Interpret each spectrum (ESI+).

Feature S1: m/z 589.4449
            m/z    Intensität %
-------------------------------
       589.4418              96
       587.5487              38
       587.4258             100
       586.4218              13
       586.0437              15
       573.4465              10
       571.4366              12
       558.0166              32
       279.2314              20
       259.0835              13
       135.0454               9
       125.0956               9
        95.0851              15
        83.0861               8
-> Low-mass fragments fit 95.0851 C7H11+, 83.0861 C6H11+. Formula: undetermined. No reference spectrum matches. Eluted at 7.1 min.

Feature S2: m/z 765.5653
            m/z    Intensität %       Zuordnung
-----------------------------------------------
       763.5042               6
       730.5533              15    C48H74O5+•
       729.5417              40
       393.2950              13
       374.2765               9
       373.2745              34     C24H37O3+
       358.2841              15
       357.2784              54     C24H37O2+
       356.2685              25
       355.2631             100     C24H35O2+
       337.2543              17
       309.2563              21
       245.1518               7
       215.1780              10
-> Tentative composition C48H77O7+. This scan alone may not settle the call. Estimated probability 0.56. Eluted at 7.2 min.
Chance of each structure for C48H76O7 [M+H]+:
  CC(CCC(=O)OC1CCC2(C)C(CCC3C2CC(O)C2(C)C(C(C)CCC(=O)O)CCC32)C1)C1CCC2C3CCC4CC(O)CCC4(C)C3CC(=O)C12C: 0.10
  CC(CCC(=O)OC1CCC2(C)C(C1)CC(O)C1C2CCC2(C)C(C(C)CCC(=O)O)CCC12)C1CCC2C3C(=O)CC4CC(O)CCC4(C)C3CCC12C: 0.09
  other: 0.81

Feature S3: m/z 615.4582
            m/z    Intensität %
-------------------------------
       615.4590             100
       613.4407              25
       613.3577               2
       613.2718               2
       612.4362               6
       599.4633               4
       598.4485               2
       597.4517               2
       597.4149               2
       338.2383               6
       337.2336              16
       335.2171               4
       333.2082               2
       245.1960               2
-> Tentative composition C36H64NaO6+. This scan alone may not settle the call. Eluted at 7.4 min.

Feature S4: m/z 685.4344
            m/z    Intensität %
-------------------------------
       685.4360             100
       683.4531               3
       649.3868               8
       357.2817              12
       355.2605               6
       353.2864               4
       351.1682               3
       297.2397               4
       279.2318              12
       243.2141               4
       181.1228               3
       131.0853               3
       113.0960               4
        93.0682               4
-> Composition C42H63NaO4P+; not identified further. This ion alone may not settle the call. Eluted at 7.4 min.

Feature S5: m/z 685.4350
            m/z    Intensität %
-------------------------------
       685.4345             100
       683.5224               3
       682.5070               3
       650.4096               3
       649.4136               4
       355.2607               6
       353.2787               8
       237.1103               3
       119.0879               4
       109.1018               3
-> Tentative composition C42H63NaO4P+. This ion alone may not settle the call. Eluted at 7.4 min.

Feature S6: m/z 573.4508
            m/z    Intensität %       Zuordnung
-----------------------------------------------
       557.4567              52
       555.4397              50     C36H59O4+
       537.4315              29     C36H57O3+
       389.3402              31     C26H45O2+
       279.2310             100     C18H31O2+
       277.2164              34     C18H29O2+
       187.1487              32       C14H19+
       161.1327              31       C12H17+
       149.1323              32       C11H17+
       147.1180              48
       133.1009              32       C10H13+
       131.0857              28       C10H11+
       109.1018              39        C8H13+
        95.0865              35        C7H11+
-> Tentative composition C36H61O5+. This scan alone may not settle the call. Estimated probability 0.86. Eluted at 7.5 min.

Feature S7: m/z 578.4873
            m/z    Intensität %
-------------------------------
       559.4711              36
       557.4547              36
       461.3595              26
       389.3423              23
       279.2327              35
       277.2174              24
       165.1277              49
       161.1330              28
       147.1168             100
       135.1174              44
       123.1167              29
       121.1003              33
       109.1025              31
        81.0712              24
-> Low-mass fragments fit 165.1277 C11H17O+, 161.1330 C12H17+, 147.1168 C11H15+, 135.1174 C10H15+, 123.1167 C9H15+. Ranked ion formulas (unconfirmed): C34H64N3O4+ (score 0.10, explains 69%). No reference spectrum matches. Eluted at 7.5 min.

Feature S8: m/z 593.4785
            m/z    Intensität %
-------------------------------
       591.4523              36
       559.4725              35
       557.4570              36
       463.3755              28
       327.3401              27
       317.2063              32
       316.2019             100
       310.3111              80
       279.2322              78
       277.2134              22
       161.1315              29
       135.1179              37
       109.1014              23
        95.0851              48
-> Tentative composition C36H65O6+. This scan alone may not settle the call. Eluted at 7.6 min.

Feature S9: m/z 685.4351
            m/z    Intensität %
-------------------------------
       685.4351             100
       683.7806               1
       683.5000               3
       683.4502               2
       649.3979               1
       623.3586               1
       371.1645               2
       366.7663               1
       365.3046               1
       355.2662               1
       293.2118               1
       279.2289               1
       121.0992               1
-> Composition C42H63NaO4P+; not identified further. This ion alone may not settle the call. Eluted at 7.6 min.

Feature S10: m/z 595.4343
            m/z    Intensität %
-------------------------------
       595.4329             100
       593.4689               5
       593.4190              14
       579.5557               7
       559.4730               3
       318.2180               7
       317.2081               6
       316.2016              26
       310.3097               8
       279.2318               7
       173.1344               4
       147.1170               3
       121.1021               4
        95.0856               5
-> Low-mass fragments fit 147.1170 C11H15+, 95.0856 C7H11+. Formula: undetermined. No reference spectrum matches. Eluted at 7.6 min.

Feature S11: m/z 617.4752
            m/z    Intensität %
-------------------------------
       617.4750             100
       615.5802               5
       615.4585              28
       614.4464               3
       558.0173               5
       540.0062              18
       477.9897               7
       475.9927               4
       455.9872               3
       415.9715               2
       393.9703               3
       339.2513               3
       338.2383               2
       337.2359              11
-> Tentative composition C36H66NaO6+. This scan alone may not settle the call. Eluted at 7.6 min.

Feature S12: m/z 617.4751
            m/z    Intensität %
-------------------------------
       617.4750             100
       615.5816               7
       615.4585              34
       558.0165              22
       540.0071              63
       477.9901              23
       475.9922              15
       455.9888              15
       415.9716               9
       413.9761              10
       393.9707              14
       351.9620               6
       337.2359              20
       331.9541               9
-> Tentative composition C36H66NaO6+. This scan alone may not settle the call. Eluted at 7.6 min.

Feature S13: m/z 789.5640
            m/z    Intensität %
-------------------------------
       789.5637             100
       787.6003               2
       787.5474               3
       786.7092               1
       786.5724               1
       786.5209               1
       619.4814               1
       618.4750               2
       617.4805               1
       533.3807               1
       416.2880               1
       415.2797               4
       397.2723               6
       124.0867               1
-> Tentative composition C48H78NaO7+. This scan alone may not settle the call. Eluted at 7.6 min.

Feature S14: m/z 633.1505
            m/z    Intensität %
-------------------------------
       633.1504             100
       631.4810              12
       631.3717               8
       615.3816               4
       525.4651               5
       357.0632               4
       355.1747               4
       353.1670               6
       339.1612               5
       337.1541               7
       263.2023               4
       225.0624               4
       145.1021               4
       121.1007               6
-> Reads as siloxane background ion. This scan alone may not settle the call. Estimated probability 0.93. Eluted at 7.7 min.

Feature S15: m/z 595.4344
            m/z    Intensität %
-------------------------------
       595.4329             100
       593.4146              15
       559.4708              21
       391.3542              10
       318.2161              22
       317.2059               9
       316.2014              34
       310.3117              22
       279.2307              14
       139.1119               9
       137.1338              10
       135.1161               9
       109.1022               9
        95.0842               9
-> Low-mass fragments fit 139.1119 C9H15O+. Formula: undetermined. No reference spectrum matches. Eluted at 7.7 min.

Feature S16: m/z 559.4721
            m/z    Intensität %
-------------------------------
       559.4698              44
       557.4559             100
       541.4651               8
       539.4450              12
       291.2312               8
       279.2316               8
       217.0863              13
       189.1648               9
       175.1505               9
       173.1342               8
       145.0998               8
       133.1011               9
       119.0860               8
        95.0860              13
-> Composition C36H63O4+; not identified further. Eluted at 7.7 min.

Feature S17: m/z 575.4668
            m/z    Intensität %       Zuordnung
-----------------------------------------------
       573.4491              38
       559.4672              30
       558.4590              43
       557.4544             100
       555.4388              41
       539.4478              31     C36H59O3+
       461.3612              41     C29H49O4+
       459.3495              35
       389.3413              43     C26H45O2+
       279.2324              89     C18H31O2+
       137.1332              35       C10H17+
       109.1015              41        C8H13+
        95.0860              61        C7H11+
        81.0704              33         C6H9+
-> Composition C36H63O5+; not identified further. This scan alone may not settle the call. Estimated probability 0.95. Eluted at 7.7 min.

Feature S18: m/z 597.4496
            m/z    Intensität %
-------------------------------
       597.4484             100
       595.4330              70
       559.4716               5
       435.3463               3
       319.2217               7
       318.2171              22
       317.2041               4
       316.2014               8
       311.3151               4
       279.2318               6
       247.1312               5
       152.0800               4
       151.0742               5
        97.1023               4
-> Tentative composition C36H62NaO5+. Eluted at 7.8 min.

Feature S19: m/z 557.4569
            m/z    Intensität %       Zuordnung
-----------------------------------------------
       557.4559             100     precursor
       555.4363               9
       521.4340               7     C36H57O2+
       293.2448               8
       291.2293               7
       279.2325               9     C18H31O2+
       175.1490              11       C13H19+
       161.1333               8       C12H17+
       149.1328               9       C11H17+
       119.0860              11        C9H11+
       109.1022              12        C8H13+
       105.0704               7         C8H9+
        95.0860               8        C7H11+
        93.0695               7         C7H9+
-> Tentative composition C36H61O4+. Estimated probability 0.83. Eluted at 7.8 min.

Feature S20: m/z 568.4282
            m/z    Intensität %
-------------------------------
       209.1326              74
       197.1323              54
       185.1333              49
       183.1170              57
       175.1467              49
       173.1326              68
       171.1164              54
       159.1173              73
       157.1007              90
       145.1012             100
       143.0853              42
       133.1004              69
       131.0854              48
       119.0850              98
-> Low-mass fragments fit 173.1326 C13H17+, 171.1164 C13H15+, 159.1173 C12H15+, 157.1007 C12H13+, 145.1012 C11H13+, 143.0853 C11H11+, 131.0854 C10H11+, 119.0850 C9H11+. Formula: undetermined. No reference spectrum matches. Eluted at 7.8 min.

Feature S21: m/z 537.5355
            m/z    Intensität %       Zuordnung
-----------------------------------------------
       300.3089               4
       299.3055              20    C18H39N2O+
       283.2824              24
       282.2791             100     C18H36NO+
       281.2952              16     C18H37N2+
-> [M+H]+ of C34H68N2O2; a weak lead is N-[2-(hexadecanoylamino)ethyl]hexadecanamide, CCCCCCCCCCCCCCCC(=O)NCCNC(=O)CCCCCCCCCCCCCCC or something close to it. Class: Fatty Acyls. Estimated probability 0.68. Eluted at 7.8 min.
Chance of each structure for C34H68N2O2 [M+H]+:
  N-[2-(hexadecanoylamino)ethyl]hexadecanamide, CCCCCCCCCCCCCCCC(=O)NCCNC(=O)CCCCCCCCCCCCCCC: 0.68
  other: 0.32

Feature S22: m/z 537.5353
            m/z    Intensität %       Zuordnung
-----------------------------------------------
       537.5330               3     precursor
       495.3001               4
       300.3102               3
       299.3065              19    C18H39N2O+
       283.2827              21
       282.2792             100     C18H36NO+
       281.2970              15
-> [M+H]+ of C34H68N2O2; a weak lead is N-[2-(hexadecanoylamino)ethyl]hexadecanamide, CCCCCCCCCCCCCCCC(=O)NCCNC(=O)CCCCCCCCCCCCCCC or something close to it. Class: Fatty Acyls. This scan alone may not settle the call. Estimated probability 0.67. Eluted at 7.9 min.
Chance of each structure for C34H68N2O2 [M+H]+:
  N-[2-(hexadecanoylamino)ethyl]hexadecanamide, CCCCCCCCCCCCCCCC(=O)NCCNC(=O)CCCCCCCCCCCCCCC: 0.67
  other: 0.33

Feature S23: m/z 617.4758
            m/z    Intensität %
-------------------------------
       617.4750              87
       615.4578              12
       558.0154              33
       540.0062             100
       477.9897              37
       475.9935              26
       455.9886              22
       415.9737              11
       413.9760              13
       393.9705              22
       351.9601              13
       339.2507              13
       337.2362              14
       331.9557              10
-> Tentative composition C36H66NaO6+. This ion alone may not settle the call. Much of the strong signal is not assigned to this ion. Eluted at 7.9 min.

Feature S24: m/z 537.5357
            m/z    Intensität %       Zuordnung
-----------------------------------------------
       300.3087               4
       299.3055              17    C18H39N2O+
       283.2831              21
       282.2794             100     C18H36NO+
       281.2959              17     C18H37N2+
-> [M+H]+ of C34H68N2O2; a weak lead is N-[2-(hexadecanoylamino)ethyl]hexadecanamide, CCCCCCCCCCCCCCCC(=O)NCCNC(=O)CCCCCCCCCCCCCCC or something close to it. Class: Fatty Acyls. Estimated probability 0.68. Eluted at 7.9 min.
Chance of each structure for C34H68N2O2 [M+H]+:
  N-[2-(hexadecanoylamino)ethyl]hexadecanamide, CCCCCCCCCCCCCCCC(=O)NCCNC(=O)CCCCCCCCCCCCCCC: 0.68
  other: 0.32

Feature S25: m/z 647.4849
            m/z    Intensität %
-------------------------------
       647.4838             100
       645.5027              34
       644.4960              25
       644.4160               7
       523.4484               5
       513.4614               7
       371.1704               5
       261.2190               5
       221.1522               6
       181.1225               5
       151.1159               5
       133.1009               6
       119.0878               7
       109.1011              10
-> Tentative composition C37H68NaO7+. Eluted at 8.0 min.

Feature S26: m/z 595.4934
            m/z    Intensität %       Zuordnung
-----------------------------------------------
       559.4714              51     C36H63O4+
       406.3747              37
       405.3730             100     C27H49O2+
       310.3106              56
       279.2309              37
       277.2179              26
       263.2355              30
       245.2285              26
       147.1167              29       C11H15+
       139.1121              53       C9H15O+
       135.1162              28       C10H15+
       121.1006              41        C9H13+
       109.1012              36        C8H13+
        95.0862              45        C7H11+
-> Ion C36H67O6+, likely [M+H]+ of C36H66O6; structure open. Estimated probability 0.76. Eluted at 8.0 min.

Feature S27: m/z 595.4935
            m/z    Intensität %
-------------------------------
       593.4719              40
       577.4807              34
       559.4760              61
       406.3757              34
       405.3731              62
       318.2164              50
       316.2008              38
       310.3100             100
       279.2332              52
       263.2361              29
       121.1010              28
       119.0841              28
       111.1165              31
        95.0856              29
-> Tentative composition C36H67O6+. Eluted at 8.0 min.

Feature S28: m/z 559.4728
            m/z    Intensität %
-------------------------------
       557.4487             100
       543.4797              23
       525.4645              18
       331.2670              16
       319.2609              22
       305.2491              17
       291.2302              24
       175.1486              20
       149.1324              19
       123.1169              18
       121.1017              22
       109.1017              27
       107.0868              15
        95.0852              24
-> Tentative composition C36H63O4+. Eluted at 8.0 min.

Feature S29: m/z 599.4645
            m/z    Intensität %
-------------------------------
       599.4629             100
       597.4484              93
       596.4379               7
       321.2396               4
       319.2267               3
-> Tentative composition C36H64NaO5+. This ion alone may not settle the call. Eluted at 8.1 min.
